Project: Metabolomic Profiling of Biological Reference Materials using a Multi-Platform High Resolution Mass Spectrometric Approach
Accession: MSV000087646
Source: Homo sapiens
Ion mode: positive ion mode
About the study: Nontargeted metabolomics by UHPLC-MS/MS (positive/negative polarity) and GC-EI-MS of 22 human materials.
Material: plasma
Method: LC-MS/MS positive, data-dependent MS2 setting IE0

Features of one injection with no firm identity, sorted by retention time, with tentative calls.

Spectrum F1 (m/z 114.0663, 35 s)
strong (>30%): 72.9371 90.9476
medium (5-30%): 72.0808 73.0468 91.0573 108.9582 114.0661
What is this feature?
Ion formula probably C4H8N3O+. The call may need more than this one scan. Much of the strong signal is not assigned to this ion.

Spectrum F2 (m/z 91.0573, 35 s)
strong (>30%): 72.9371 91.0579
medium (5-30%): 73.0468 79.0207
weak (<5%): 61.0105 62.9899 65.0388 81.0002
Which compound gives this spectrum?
Mass differences fit H2O to 73.0468. No formula scored well. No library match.

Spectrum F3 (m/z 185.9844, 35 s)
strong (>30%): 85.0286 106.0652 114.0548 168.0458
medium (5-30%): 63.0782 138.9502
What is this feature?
No formula scored well. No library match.

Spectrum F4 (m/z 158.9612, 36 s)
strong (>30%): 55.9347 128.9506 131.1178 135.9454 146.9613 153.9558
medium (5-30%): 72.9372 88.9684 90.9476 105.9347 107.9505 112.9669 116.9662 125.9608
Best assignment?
Reads as inorganic or metal-containing ion. (p = 0.80)

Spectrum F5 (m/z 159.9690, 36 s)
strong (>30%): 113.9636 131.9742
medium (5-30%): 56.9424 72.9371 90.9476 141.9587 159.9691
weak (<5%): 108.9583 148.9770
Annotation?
Reads as inorganic or metal-containing ion. (p = 0.80)

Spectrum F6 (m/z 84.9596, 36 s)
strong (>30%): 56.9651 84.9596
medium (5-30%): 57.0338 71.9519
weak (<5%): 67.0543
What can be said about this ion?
Mass differences fit CO to 56.9651. No formula scored well. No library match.

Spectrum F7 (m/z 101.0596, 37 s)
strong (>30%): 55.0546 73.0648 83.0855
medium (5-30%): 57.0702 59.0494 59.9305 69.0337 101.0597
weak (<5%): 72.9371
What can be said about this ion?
Likely formula C5H8O2 ([M+H]+, ion C5H9O2+). (p = 0.99).
Annotated peaks: 55.0546 C4H7+; 57.0702 C4H9+; 59.0494 C3H7O+; 69.0337 C4H5O+; 73.0648 C4H9O+; 101.0597 precursor
Chance of each structure for C5H8O2 [M+H]+: Methyl methacrylate, C=C(C)C(=O)OC: 20%; Tiglic acid, CC=C(C)C(=O)O: 5%; not listed: 75%

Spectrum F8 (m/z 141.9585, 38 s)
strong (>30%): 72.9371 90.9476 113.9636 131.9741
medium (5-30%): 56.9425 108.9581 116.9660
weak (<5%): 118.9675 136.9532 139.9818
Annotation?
Reads as inorganic or metal-containing ion. (p = 0.80)
